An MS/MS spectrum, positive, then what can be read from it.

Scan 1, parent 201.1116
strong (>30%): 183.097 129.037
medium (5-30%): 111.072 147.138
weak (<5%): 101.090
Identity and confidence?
Ion formula probably C10H17O4+. This scan alone may not settle the call. Some main peaks are unassigned, so the spectrum may be mixed. Elutes at 5.4 min.

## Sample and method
Organism or sample type: Homo sapiens
MS platform: LTQ Orbitrap Velos (Thermo Scientific)
Study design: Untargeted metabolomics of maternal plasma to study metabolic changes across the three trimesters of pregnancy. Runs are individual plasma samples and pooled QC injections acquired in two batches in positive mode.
Sample metadata: material: maternal plasma
Dataset: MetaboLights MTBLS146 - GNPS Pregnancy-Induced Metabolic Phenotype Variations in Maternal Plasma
Tags: Homo sapiens
